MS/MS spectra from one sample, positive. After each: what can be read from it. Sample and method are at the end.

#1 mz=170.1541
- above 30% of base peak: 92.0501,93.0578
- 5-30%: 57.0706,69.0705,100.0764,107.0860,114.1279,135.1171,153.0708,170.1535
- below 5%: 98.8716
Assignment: C10H20NO+; most likely C10H19NO as [M+H]+. No structure assigned. Elutes at 10.6 min.

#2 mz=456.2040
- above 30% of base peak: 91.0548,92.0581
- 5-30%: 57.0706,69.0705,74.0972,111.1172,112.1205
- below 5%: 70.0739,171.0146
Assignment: Low-mass fragments fit 111.1172 C8H15+, 91.0548 C7H7+, 69.0705 C5H9+. No confident formula. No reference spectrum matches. Elutes at 10.7 min.

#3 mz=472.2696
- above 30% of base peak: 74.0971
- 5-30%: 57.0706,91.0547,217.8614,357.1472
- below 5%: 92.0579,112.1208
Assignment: The ion is C27H38NO6+. Likely class: Benzene and substituted derivatives. A better scan would help confirm this. Elutes at 10.7 min.
Peak assignments: 91.0547 C7H7+; 57.0706 C4H9+

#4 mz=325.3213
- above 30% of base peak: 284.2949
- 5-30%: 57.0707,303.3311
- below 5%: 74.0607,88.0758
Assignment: Tentative composition C20H41N2O+. Elutes at 11.2 min.
Peak assignments: 284.2949 C18H38NO+ (C2H3N lost); 88.0758 C4H10NO+; 74.0607 C3H8NO+; 57.0707 C4H9+

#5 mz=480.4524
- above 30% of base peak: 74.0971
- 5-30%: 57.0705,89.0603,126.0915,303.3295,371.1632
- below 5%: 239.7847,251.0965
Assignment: Low-mass fragments fit 126.0915 C7H12NO+, 89.0603 C4H9O2+, 74.0971 C4H12N+, 57.0705 C4H9+. Ranked ion formulas (unconfirmed): C29H58N3O2+ 0.38. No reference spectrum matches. Elutes at 11.2 min.

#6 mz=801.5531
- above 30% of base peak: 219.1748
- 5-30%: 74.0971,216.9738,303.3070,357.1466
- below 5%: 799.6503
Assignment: [M+NH4]+ of C48H69N3O6; best candidate, uncertain: Irganox 3114, CC(C)(C)c1cc(Cn2c(=O)n(Cc3cc(C(C)(C)C)c(O)c(C(C)(C)C)c3)c(=O)n(Cc3cc(C(C)(C)C)c(O)c(C(C)(C)C)c3)c2=O)cc(C(C)(C)C)c1O. Elutes at 11.5 min.
Possible structures for C48H69N3O6 [M+NH4]+ (probability): Irganox 3114, CC(C)(C)c1cc(Cn2c(=O)n(Cc3cc(C(C)(C)C)c(O)c(C(C)(C)C)c3)c(=O)n(Cc3cc(C(C)(C)C)c(O)c(C(C)(C)C)c3)c2=O)cc(C(C)(C)C)c1O, p=0.65; something else, p=0.35
Peak assignments: 357.1466 C19H21N2O5+; 219.1748 C15H23O+; 74.0971 C4H12N+

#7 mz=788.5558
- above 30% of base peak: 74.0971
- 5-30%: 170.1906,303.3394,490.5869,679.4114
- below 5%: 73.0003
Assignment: Low-mass fragments fit 170.1906 C11H24N+, 74.0971 C4H12N+. No confident formula. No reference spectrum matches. Elutes at 11.6 min.

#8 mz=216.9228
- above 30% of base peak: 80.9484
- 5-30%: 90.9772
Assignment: Reads as inorganic or metal-containing ion. Elutes at 11.7 min.

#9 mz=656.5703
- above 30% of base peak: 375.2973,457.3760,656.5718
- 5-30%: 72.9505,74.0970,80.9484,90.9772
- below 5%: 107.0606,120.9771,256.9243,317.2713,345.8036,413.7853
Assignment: Low-mass fragments fit 107.0606 C6H7N2+, 74.0970 C4H12N+. No confident formula. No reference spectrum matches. Elutes at 12.5 min.

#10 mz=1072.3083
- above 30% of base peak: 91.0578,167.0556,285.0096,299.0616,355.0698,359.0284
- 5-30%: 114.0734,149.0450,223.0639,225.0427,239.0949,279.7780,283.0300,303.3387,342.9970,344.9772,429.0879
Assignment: Reads as siloxane background ion. Elutes at 12.6 min.

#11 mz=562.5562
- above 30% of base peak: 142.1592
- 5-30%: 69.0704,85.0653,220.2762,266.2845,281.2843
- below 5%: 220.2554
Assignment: Tentative composition C37H72NO2+. Elutes at 13.2 min.
Peak assignments: 281.2843 C19H37O+; 266.2845 C18H36N+; 142.1592 C9H20N+; 85.0653 C5H9O+; 69.0704 C5H9+

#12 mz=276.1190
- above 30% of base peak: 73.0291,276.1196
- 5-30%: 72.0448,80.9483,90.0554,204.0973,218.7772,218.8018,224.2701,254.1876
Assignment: Low-mass fragments fit 90.0554 C3H8NO2+, 73.0291 C3H5O2+, 72.0448 C3H6NO+. Ranked ion formulas (unconfirmed): C10H18N3O6+ 0.40. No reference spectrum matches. Elutes at 13.2 min.

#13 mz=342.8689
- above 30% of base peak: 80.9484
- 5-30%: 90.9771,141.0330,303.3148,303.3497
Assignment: Reads as inorganic or metal-containing ion. Elutes at 13.4 min.

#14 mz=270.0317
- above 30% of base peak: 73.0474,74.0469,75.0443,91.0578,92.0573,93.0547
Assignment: Reads as siloxane background ion. A better scan would help confirm this. Elutes at 15.4 min.

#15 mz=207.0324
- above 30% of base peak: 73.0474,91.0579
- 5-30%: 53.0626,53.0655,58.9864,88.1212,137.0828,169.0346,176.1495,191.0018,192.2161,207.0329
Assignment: Reads as metal adduct ion. Elutes at 15.6 min.

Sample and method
Source given for the study: environmental samples
Instrument: Q Exactive HF
Preparation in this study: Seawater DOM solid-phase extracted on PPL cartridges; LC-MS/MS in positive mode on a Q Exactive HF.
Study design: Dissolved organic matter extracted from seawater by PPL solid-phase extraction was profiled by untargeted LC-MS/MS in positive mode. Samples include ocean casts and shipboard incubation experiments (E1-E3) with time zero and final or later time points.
Run details: extract: PPL solid-phase extraction; method: LC-MS/MS positive mode, Q Exactive HF; material: seawater dissolved organic matter; setting: incubation experiment E1
Data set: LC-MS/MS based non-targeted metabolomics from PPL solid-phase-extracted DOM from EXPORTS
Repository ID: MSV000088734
